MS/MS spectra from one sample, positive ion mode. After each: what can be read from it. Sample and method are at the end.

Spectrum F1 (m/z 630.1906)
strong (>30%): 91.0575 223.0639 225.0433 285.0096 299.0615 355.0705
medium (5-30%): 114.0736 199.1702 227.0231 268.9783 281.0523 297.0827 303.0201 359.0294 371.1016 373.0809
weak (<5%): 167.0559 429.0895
Likely siloxane background ion. tR 12.1 min.

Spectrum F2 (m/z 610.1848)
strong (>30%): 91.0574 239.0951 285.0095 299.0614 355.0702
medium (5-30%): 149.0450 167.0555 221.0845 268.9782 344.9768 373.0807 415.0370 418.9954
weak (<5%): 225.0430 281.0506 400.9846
Likely siloxane background ion. tR 12.1 min.

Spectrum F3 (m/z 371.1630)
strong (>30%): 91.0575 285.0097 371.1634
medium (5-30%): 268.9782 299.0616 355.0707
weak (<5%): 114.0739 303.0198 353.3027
Likely siloxane background ion. tR 12.1 min.

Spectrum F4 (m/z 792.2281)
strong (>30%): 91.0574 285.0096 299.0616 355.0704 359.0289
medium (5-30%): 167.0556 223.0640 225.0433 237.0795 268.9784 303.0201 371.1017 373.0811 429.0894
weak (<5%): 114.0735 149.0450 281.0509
Likely siloxane background ion. tR 12.2 min.

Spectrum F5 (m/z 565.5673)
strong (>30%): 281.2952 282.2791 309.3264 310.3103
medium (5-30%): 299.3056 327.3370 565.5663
[M+H]+ of C36H72N2O2; probably N-[2-(hexadecanoylamino)ethyl]octadecanamide, CCCCCCCCCCCCCCCCCC(=O)NCCNC(=O)CCCCCCCCCCCCCCC or a near isomer. tR 12.2 min.
Fragment ions: 565.5663 C36H73N2O2+ (precursor); 327.3370 C20H43N2O+; 310.3103 C20H40NO+; 309.3264 C20H41N2+; 299.3056 C18H39N2O+; 282.2791 C18H36NO+; 281.2952 C18H37N2+
Ranked candidates for C36H72N2O2 [M+H]+: N-[2-(hexadecanoylamino)ethyl]octadecanamide, CCCCCCCCCCCCCCCCCC(=O)NCCNC(=O)CCCCCCCCCCCCCCC (73%); other (27%)

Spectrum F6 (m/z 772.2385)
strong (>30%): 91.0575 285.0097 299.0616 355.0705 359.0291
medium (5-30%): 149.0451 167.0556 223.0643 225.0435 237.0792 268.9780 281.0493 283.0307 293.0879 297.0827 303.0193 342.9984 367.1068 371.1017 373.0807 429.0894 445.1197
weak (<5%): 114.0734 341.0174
Likely siloxane background ion. tR 12.2 min.

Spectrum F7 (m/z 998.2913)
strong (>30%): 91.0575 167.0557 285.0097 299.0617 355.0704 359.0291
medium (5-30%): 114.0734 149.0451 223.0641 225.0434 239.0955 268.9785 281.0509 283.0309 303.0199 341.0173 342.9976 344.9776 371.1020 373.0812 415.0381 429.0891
Likely siloxane background ion. tR 12.3 min.

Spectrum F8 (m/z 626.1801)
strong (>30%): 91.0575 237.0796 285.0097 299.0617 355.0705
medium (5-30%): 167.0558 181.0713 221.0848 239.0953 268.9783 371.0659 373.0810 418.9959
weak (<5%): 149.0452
Likely siloxane background ion. tR 12.3 min.

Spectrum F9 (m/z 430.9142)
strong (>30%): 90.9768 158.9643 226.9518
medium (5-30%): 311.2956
Probably not a sample metabolite as such: salt cluster ion, C6H6O12Na7+. tR 12.3 min.

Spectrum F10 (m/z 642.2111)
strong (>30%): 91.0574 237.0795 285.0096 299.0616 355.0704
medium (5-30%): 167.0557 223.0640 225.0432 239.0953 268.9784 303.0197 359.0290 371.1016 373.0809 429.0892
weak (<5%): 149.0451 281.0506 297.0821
Likely siloxane background ion. tR 12.4 min.

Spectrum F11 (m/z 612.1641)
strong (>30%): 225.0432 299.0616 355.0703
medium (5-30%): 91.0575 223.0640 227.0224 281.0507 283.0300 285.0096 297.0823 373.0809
Likely siloxane background ion. tR 12.4 min.

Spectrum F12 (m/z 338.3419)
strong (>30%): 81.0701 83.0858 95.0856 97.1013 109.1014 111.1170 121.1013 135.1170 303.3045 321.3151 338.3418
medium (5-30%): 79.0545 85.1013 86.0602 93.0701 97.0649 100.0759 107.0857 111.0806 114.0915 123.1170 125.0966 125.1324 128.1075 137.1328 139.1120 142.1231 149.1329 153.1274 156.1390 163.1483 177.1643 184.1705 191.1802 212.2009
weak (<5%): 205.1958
Ion C22H44NO+, likely [M+H]+ of C22H43NO; structure open. tR 12.4 min.
Fragment ions: 338.3418 C22H44NO+ (precursor); 321.3151 C22H41O+; 303.3045 C22H39+; 212.2009 C13H26NO+; 184.1705 C11H22NO+; 177.1643 C13H21+; 163.1483 C12H19+; 156.1390 C9H18NO+; 153.1274 C10H17O+; 149.1329 C11H17+; 142.1231 C8H16NO+; 139.1120 C9H15O+; 137.1328 C10H17+; 135.1170 C10H15+; 128.1075 C7H14NO+; 125.1324 C9H17+; 125.0966 C8H13O+; 123.1170 C9H15+; 121.1013 C9H13+; 114.0915 C6H12NO+; 111.1170 C8H15+; 111.0806 C7H11O+; 109.1014 C8H13+; 107.0857 C8H11+; 100.0759 C5H10NO+; 97.1013 C7H13+; 97.0649 C6H9O+; 95.0856 C7H11+; 93.0701 C7H9+; 86.0602 C4H8NO+; 85.1013 C6H13+; 83.0858 C6H11+; 81.0701 C6H9+; 79.0545 C6H7+

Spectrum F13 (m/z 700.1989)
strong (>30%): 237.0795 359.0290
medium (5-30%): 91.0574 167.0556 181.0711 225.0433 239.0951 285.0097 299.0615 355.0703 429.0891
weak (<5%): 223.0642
Likely siloxane background ion. tR 12.4 min.

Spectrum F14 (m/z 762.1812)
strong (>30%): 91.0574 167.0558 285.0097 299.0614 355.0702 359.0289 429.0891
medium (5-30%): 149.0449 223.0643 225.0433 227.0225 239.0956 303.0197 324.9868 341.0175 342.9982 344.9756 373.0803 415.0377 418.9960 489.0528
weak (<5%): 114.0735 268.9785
Likely siloxane background ion. tR 12.4 min.

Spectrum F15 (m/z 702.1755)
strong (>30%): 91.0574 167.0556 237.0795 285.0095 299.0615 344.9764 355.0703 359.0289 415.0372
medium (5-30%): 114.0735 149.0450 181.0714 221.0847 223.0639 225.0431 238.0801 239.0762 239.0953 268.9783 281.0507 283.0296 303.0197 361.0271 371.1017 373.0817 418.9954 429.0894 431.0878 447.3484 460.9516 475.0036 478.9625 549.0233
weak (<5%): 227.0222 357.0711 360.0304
Likely siloxane background ion. tR 12.4 min.

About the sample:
Source given for the study: Coral reef
Study design: Exudates released by coral reef primary producers (two corals and three algal types) from Mo'orea were profiled by untargeted LC-MS/MS in incubation experiments. The design compares producer incubations with control seawater aquaria, in day and night incubations.
Sample metadata: setting: coral reef, Mo'orea (mesocosm incubation); material: seawater exudate (dissolved organic matter)
Study: IIN - Coral Reef Metabolites Moorea
